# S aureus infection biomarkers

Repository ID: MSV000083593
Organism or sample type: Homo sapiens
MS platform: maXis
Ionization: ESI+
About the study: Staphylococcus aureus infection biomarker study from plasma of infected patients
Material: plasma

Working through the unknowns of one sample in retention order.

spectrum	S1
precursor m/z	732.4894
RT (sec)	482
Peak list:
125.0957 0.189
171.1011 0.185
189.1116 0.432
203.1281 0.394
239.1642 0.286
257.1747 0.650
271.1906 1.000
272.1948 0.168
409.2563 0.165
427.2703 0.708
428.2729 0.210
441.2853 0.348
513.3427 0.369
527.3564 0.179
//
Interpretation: C38H70NO12+; most likely C38H66O12 as [M+NH4]+. No structure assigned. This scan alone may not settle the call. Estimated probability 0.77.
Annotated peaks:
  527.3564: C29H51O8+
  513.3427: C28H49O8+
  441.2853: C24H41O7+
  427.2703: C23H39O7+
  409.2563: C23H37O6+
  271.1906: C15H27O4+
  257.1747: C14H25O4+
  239.1642: C14H23O3+
  203.1281: C10H19O4+
  189.1116: C9H17O4+
  171.1011: C9H15O3+
  125.0957: C8H13O+

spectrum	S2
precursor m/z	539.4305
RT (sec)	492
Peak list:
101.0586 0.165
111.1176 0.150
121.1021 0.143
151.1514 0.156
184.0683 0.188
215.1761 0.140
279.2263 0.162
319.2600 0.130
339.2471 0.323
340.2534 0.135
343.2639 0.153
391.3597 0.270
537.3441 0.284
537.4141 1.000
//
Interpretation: By mass alone: 121.1021 C9H13+, 111.1176 C8H15+. No formula scored well. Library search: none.

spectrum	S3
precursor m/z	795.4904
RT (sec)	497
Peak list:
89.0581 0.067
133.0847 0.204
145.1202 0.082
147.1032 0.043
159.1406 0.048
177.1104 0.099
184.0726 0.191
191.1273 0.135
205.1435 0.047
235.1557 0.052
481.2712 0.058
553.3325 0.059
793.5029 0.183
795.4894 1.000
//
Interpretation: By mass alone: 89.0581 C4H9O2+. Commonly read as 89.0581 (polyethylene glycol unit), though other structures fit. No formula scored well. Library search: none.

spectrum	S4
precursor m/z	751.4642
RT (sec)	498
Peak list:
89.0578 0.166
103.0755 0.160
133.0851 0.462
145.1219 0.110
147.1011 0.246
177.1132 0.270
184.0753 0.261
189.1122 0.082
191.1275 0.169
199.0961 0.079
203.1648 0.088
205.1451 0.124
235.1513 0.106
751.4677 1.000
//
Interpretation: By mass alone: 89.0578 C4H9O2+. Commonly read as 89.0578 (polyethylene glycol unit), though other structures fit. No formula scored well. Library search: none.

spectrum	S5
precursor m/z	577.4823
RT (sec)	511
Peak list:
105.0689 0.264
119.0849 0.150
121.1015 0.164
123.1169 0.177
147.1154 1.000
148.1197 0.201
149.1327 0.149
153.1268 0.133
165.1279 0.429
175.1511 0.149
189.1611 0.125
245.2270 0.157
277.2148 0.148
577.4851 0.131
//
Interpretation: Ion formula probably C36H65O5+. Estimated probability 0.74.
Annotated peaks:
  577.4851: precursor
  277.2148: C18H29O2+
  245.2270: C18H29+
  189.1611: C14H21+
  165.1279: C11H17O+
  153.1268: C10H17O+
  149.1327: C11H17+
  147.1154: C11H15+
  123.1169: C9H15+
  121.1015: C9H13+
  119.0849: C9H11+
  105.0689: C8H9+

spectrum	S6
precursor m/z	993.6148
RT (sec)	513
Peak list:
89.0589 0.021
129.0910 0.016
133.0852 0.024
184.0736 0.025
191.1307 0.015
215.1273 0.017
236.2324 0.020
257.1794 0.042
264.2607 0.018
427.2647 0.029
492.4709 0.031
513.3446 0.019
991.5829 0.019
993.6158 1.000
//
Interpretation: By mass alone: 89.0589 C4H9O2+. Commonly read as 89.0589 (polyethylene glycol unit), though other structures fit. No formula scored well. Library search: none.

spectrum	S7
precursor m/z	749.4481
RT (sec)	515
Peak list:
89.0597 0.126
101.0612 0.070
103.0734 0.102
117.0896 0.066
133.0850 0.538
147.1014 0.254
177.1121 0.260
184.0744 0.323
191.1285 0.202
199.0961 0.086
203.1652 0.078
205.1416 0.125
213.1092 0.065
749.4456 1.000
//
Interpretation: By mass alone: 101.0612 C5H9O2+, 89.0597 C4H9O2+. Commonly read as 89.0597 (polyethylene glycol unit), though other structures fit. No formula scored well. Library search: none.

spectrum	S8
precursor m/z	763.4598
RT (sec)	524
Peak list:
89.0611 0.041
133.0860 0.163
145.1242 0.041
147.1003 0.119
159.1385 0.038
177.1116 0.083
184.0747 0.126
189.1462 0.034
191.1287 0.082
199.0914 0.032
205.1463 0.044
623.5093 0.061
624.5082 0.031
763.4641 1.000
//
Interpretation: By mass alone: 89.0611 C4H9O2+. Commonly read as 89.0611 (polyethylene glycol unit), though other structures fit. No formula scored well. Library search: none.
